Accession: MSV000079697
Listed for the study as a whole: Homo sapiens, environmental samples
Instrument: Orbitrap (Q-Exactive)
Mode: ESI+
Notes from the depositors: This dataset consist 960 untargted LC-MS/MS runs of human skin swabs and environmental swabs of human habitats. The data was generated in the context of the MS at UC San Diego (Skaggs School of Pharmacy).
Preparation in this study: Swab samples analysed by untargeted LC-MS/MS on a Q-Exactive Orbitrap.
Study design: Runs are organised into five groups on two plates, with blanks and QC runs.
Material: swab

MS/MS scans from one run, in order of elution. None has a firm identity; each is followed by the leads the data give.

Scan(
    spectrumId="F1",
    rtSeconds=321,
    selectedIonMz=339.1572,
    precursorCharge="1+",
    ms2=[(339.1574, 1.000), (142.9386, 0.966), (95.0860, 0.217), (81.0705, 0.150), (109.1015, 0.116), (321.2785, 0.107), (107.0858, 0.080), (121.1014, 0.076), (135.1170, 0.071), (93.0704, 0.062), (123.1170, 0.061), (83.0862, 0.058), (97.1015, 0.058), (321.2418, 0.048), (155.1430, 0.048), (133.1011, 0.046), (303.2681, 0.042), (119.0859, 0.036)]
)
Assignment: Best ion formula, uncertain: C19H24NaO4+. This ion alone may not settle the call.

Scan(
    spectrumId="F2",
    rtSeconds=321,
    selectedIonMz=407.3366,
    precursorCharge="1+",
    ms2=[(89.0602, 1.000), (133.0860, 0.479), (366.1394, 0.400), (85.1018, 0.191, "C6H13+"), (81.0705, 0.124, "C6H9+"), (95.0860, 0.115, "C7H11+"), (239.1487, 0.109, "C10H23O6+"), (367.1428, 0.097), (177.1121, 0.081), (93.0704, 0.077, "C7H9+"), (107.0859, 0.072, "C8H11+"), (121.1015, 0.067, "C9H13+"), (97.1017, 0.065, "C7H13+"), (83.0861, 0.063, "C6H11+"), (109.1014, 0.060, "C8H13+"), (365.1353, 0.057), (109.0651, 0.056, "C7H9O+"), (97.0662, 0.053)]
)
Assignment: Tentatively Laureth-5, CCCCCCCCCCCCOCCOCCOCCOCCOCCO or a related isomer (C22H46O6, [M+H]+). Likely class: Organooxygen compounds. (p = 0.55).
Structure candidates for C22H46O6 [M+H]+, most likely first: Laureth-5, CCCCCCCCCCCCOCCOCCOCCOCCOCCO: 0.30 | none of these: 0.70

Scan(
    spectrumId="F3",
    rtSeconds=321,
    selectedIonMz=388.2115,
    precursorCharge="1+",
    ms2=[(255.2315, 1.000), (163.0752, 0.961, "C10H11O2+"), (105.0338, 0.285, "C7H5O+"), (269.2473, 0.279), (95.0860, 0.241, "C7H11+"), (125.0962, 0.237, "C8H13O+"), (109.1015, 0.219, "C8H13+"), (256.2352, 0.214), (81.0705, 0.206, "C6H9+"), (97.1016, 0.205, "C7H13+"), (83.0860, 0.175, "C6H11+"), (263.2368, 0.171), (107.0859, 0.167, "C8H11+"), (133.1028, 0.135), (121.1012, 0.130, "C9H13+"), (164.0810, 0.116), (119.0870, 0.114), (91.0547, 0.109, "C7H7+")]
)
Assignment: Ion formula C22H30NO5+; adduct and structure open. This scan alone may not settle the call. (p = 0.96)
